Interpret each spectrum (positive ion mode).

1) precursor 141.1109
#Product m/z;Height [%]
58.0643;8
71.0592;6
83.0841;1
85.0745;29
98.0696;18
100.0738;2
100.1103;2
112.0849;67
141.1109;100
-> Low-mass fragments fit 85.0745 C4H9N2+, 71.0592 C3H7N2+, 58.0643 C3H8N+. It comes off at 526 s.

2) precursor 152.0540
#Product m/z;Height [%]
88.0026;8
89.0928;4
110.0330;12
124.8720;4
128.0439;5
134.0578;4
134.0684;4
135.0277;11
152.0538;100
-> Ion formula probably C4H10NO5+. It comes off at 577 s.

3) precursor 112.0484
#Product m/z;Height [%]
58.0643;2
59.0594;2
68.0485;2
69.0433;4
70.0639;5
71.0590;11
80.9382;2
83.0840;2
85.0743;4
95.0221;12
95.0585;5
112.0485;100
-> Precursor loses NH3 to 95.0221. Low-mass fragments fit 69.0433 C3H5N2+, 68.0485 C4H6N+, 59.0594 C2H7N2+. It comes off at 568 s.

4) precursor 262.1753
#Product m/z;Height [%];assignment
51.0182;5;
57.0690;20;C4H9+
58.0643;41;C3H8N+
65.9289;5;
66.9686;4;
90.8595;5;
91.8954;5;
106.0128;7;C2H4NO4+
142.9547;6;
189.0890;6;
262.1746;100;precursor
-> C11H24N3O4+; most likely C11H23N3O4 as [M+H]+. No structure assigned. This scan alone may not settle the call. Confidence 0.74. It comes off at 533 s.

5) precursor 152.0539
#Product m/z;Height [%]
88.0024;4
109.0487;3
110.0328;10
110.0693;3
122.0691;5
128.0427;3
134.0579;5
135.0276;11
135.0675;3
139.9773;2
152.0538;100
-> Ion formula probably C4H10NO5+. It comes off at 553 s.

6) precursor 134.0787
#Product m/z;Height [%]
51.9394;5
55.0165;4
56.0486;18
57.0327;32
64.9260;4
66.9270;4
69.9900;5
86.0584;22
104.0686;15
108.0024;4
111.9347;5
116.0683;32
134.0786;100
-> Precursor loses H2O to 116.0683, CH2O to 104.0686. Low-mass fragments fit 57.0327 C3H5O+, 56.0486 C3H6N+. It comes off at 532 s.

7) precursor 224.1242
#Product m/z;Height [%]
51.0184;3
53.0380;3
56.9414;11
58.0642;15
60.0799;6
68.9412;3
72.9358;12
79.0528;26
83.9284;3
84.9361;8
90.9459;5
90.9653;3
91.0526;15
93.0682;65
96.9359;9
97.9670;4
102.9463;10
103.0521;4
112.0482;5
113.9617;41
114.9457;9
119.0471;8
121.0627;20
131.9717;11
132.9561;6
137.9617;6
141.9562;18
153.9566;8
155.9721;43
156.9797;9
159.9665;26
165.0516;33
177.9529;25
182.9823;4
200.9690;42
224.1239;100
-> Low-mass fragments fit 60.0799 C3H10N+, 58.0642 C3H8N+, 53.0380 C4H5+. It comes off at 526 s.

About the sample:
Organism: Mus musculus
Instrument: Q Exactive
Study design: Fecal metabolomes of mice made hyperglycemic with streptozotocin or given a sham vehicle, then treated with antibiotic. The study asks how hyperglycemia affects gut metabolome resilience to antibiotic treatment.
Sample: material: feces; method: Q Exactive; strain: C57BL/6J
Title: Hyperglycemic Gut Antibiotic Resilience
